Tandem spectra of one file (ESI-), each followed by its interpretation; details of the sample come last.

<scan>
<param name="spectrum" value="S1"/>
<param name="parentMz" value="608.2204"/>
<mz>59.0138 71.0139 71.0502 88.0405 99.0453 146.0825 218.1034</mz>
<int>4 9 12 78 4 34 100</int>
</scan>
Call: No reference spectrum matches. Formula candidates: C25H38NO16- (85% of fragment height). Under C25H38NO16-: assigned ions: 218.1034 C9H16NO5-, 146.0825 C6H12NO3-, 99.0453 C5H7O2-, 88.0405 C3H6NO2-, 71.0502 C4H7O-, 71.0139 C3H3O2-. Collision energy 27.5.

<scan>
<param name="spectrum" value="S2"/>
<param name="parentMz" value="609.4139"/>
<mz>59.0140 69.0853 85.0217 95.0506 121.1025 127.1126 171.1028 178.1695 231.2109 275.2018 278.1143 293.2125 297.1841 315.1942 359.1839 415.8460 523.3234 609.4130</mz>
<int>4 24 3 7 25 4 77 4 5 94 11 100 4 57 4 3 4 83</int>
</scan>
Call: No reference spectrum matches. No formula scored well. Low-mass fragments fit 171.1028 C9H15O3-, 121.1025 C9H13-, 95.0506 C6H7O-. Collision energy 27.5.

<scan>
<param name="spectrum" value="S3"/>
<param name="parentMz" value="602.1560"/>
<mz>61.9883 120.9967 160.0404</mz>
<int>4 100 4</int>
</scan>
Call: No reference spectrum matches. Formula candidates: C25H32NO14S- (94% of fragment height). Collision energy 27.5.

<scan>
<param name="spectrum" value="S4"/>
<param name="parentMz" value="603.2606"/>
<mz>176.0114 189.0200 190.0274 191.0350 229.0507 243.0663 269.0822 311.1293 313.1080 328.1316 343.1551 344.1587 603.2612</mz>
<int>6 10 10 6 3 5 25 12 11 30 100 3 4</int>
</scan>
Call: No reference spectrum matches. Formula candidates: C35H39O9- (100% of fragment height). The first would be C35H40O9 as [M-H]-. Under C35H39O9-: main product ions: 343.1551 C20H23O5-, 313.1080 C18H17O5-, 311.1293 C19H19O4-, 269.0822 C16H13O4-, 243.0663 C14H11O4-, 191.0350 C10H7O4-. Collision energy 27.5.

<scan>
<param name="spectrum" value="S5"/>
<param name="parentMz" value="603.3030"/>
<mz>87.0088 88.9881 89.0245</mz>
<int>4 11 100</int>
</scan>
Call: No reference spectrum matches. Formula candidates: C30H43N4O9- (100% of fragment height). Low-mass fragments fit 89.0245 C3H5O3-. Often a marker: 89.0245 (lactate); isomers are possible. Collision energy 27.5.

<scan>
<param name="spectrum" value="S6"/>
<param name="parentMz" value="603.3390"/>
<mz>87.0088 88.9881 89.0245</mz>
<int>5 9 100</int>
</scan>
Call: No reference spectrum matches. Formula candidates: C30H51O12- (82% of fragment height); C31H47N4O8- (90% of fragment height). Under C30H51O12-: main product ions: 89.0245 C3H5O3-, 88.9881 C2HO4-, 87.0088 C3H3O3-. Collision energy 27.5.

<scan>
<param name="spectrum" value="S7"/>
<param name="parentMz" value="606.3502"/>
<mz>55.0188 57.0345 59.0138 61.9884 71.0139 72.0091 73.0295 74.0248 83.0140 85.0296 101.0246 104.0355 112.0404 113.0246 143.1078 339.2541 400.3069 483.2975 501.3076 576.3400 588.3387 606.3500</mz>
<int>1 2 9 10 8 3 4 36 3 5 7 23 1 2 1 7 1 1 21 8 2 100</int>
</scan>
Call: Best ion formula, uncertain: C29H52NO12-. Collision energy 27.5.
Annotated peaks: 57.0345 C3H5O-; 59.0138 C2H3O2-; 71.0139 C3H3O2-; 72.0091 C2H2NO2-; 73.0295 C3H5O2-; 74.0248 C2H4NO2-; 83.0140 C4H3O2-; 85.0296 C4H5O2-; 101.0246 C4H5O3-; 104.0355 C3H6NO3-; 113.0246 C5H5O3-; 339.2541 C20H35O4-; 501.3076 C26H45O9-; 576.3400 C28H50NO11- (loss of CH2O); 588.3387 C29H50NO11- (loss of H2O); 606.3500 C29H52NO12- precursor

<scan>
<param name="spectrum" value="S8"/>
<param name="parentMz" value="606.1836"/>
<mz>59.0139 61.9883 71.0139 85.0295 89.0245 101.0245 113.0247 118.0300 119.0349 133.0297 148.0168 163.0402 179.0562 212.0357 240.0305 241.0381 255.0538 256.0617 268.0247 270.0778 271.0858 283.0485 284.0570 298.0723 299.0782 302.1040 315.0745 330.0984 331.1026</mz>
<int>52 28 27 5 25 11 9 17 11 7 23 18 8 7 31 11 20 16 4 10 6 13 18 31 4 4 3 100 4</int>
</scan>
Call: Best ion formula, uncertain: C28H32NO14-. Collision energy 27.5.
Annotated peaks: 59.0139 C2H3O2-; 71.0139 C3H3O2-; 85.0295 C4H5O2-; 89.0245 C3H5O3-; 101.0245 C4H5O3-; 113.0247 C5H5O3-; 118.0300 C7H4NO-; 119.0349 C4H7O4-; 133.0297 C8H5O2-; 163.0402 C9H7O3-; 179.0562 C6H11O6-; 241.0381 C13H7NO4-•; 255.0538 C14H9NO4-•; 256.0617 C14H10NO4-; 270.0778 C15H12NO4-; 283.0485 C15H9NO5-•; 284.0570 C15H10NO5-; 298.0723 C16H12NO5-; 330.0984 C17H16NO6-

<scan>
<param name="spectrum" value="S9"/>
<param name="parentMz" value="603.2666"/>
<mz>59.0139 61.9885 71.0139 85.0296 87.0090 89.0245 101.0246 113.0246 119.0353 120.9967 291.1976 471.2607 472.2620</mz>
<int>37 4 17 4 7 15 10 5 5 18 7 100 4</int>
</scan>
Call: Best ion formula, uncertain: C28H43O14-. Collision energy 27.5.
Annotated peaks: 59.0139 C2H3O2-; 71.0139 C3H3O2-; 87.0090 C3H3O3-; 89.0245 C3H5O3-; 101.0246 C4H5O3-; 113.0246 C5H5O3-; 119.0353 C4H7O4-; 291.1976 C18H27O3-; 471.2607 C24H39O9-

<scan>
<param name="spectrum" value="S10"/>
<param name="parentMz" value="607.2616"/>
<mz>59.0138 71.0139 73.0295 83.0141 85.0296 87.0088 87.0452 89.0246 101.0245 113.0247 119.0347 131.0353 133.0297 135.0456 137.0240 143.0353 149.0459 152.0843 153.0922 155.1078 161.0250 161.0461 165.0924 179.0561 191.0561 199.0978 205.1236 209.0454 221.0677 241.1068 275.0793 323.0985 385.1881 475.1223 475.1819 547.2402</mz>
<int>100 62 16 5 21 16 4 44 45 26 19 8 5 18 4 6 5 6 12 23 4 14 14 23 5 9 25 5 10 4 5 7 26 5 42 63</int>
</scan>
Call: C27H43O15-; most likely C25H40O13 as [M+CH3COO]-. No structure assigned. Collision energy 27.5.
Annotated peaks: 59.0138 C2H3O2-; 71.0139 C3H3O2-; 73.0295 C3H5O2-; 83.0141 C4H3O2-; 85.0296 C4H5O2-; 87.0088 C3H3O3-; 87.0452 C4H7O2-; 89.0246 C3H5O3-; 101.0245 C4H5O3-; 113.0247 C5H5O3-; 119.0347 C4H7O4-; 131.0353 C5H7O4-; 133.0297 C8H5O2-; 135.0456 C8H7O2-; 137.0240 C7H5O3-; 143.0353 C6H7O4-; 149.0459 C5H9O5-; 153.0922 C9H13O2-; 155.1078 C9H15O2-; 161.0250 C9H5O3-; 161.0461 C6H9O5-; 165.0924 C10H13O2-; 179.0561 C6H11O6-; 191.0561 C7H11O6-; 199.0978 C10H15O4-; 205.1236 C13H17O2-; 209.0454 C10H9O5-; 221.0677 C8H13O7-; 323.0985 C12H19O10-; 385.1881 C19H29O8-; 475.1819 C21H31O12-; 547.2402 C25H39O13- (loss of C2H4O2)

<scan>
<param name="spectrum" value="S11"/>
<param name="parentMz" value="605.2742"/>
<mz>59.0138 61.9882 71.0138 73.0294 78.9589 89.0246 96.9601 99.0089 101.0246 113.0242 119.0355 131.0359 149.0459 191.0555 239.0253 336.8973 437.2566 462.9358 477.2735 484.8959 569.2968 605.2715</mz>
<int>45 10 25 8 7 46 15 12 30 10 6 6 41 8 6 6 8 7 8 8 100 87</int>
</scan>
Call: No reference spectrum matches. No formula scored well. Neutral losses: HCl to 569.2968. Low-mass fragments fit 149.0459 C5H9O5-, 113.0242 C5H5O3-, 101.0246 C4H5O3-, 99.0089 C4H3O3-, 89.0246 C3H5O3-, 73.0294 C3H5O2-, 71.0138 C3H3O2-, 59.0138 C2H3O2-. Often a marker: 89.0246 (lactate); isomers are possible. Collision energy 27.5.

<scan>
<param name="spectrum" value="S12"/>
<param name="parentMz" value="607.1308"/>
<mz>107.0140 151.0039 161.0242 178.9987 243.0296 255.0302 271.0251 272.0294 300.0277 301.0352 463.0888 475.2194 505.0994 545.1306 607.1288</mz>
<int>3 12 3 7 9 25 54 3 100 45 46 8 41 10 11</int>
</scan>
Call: [M-H]- of C27H28O16; a weak lead is CC(O)(CC(=O)O)CC(=O)OCC1OC(Oc2c(-c3ccc(O)c(O)c3)oc3cc(O)cc(O)c3c2=O)C(O)C(O)C1O or something close to it. Likely class: Flavonoids. Collision energy 27.5.
Annotated peaks: 243.0296 C13H7O5-; 300.0277 C15H8O7-•; 301.0352 C15H9O7-; 463.0888 C21H19O12-; 505.0994 C23H21O13-; 545.1306 C26H25O13- (loss of CH2O3); 607.1288 C27H27O16- precursor
Ranked candidates for C27H28O16 [M-H]-: 0.29 CC(O)(CC(=O)O)CC(=O)OCC1OC(Oc2c(-c3ccc(O)c(O)c3)oc3cc(O)cc(O)c3c2=O)C(O)C(O)C1O; 0.71 none of these

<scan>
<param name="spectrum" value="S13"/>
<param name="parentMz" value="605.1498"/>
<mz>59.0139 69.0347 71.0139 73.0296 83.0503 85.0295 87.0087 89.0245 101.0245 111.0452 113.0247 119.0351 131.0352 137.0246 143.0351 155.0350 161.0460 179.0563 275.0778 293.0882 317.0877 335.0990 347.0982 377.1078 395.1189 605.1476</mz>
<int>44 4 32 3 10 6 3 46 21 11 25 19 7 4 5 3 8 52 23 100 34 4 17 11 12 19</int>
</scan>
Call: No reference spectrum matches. Formula candidates: C28H29O15- (100% of fragment height). The first would be C28H30O15 as [M-H]-. Under C28H29O15-: main product ions: 377.1078 C15H21O11-, 347.0982 C14H19O10-, 317.0877 C13H17O9-, 293.0882 C11H17O9-, 275.0778 C11H15O8-, 179.0563 C6H11O6-, 161.0460 C6H9O5-, 143.0351 C6H7O4-, 137.0246 C7H5O3-, 131.0352 C5H7O4-, 119.0351 C4H7O4-, 113.0247 C5H5O3-, 111.0452 C6H7O2-, 101.0245 C4H5O3-, 89.0245 C3H5O3-, 85.0295 C4H5O2-, 83.0503 C5H7O-, 71.0139 C3H3O2-, 59.0139 C2H3O2-. Collision energy 27.5.

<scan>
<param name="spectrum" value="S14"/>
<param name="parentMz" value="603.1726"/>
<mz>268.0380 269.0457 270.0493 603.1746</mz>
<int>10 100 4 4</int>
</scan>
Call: C29H31O14-; most likely C29H32O14 as [M-H]-. No structure assigned. Collision energy 27.5.
Annotated peaks: 269.0457 C15H9O5-; 603.1746 C29H31O14- precursor

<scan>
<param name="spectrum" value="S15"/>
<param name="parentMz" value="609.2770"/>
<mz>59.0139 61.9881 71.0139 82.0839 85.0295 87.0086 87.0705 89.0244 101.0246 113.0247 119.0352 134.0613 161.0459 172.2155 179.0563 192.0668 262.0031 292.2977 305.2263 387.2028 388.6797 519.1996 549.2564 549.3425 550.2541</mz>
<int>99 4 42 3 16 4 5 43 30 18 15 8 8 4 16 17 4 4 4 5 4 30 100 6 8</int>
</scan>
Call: C27H45O15-; most likely C25H42O13 as [M+CH3COO]-. No structure assigned. Collision energy 27.5.
Annotated peaks: 59.0139 C2H3O2-; 71.0139 C3H3O2-; 85.0295 C4H5O2-; 87.0086 C3H3O3-; 89.0244 C3H5O3-; 101.0246 C4H5O3-; 113.0247 C5H5O3-; 119.0352 C4H7O4-; 161.0459 C6H9O5-; 179.0563 C6H11O6-; 387.2028 C19H31O8-; 549.2564 C25H41O13- (loss of C2H4O2)

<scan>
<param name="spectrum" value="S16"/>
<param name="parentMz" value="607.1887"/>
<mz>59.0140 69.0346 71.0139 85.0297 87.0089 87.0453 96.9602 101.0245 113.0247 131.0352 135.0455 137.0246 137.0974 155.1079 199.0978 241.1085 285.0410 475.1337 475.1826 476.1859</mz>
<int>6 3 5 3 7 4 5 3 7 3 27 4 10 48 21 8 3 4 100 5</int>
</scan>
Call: Best ion formula, uncertain: C25H35O17-. Collision energy 27.5.
Annotated peaks: 59.0140 C2H3O2-; 71.0139 C3H3O2-; 87.0089 C3H3O3-; 87.0453 C4H7O2-; 113.0247 C5H5O3-; 135.0455 C8H7O2-; 137.0974 C9H13O-; 155.1079 C9H15O2-; 199.0978 C10H15O4-; 241.1085 C12H17O5-; 475.1826 C21H31O12-

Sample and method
Source given for the study: Clematis chinensis
MS platform: Q Exactive
Study: Reference metabolome of Clematis chinensis, several tissues, redundant spectra removed
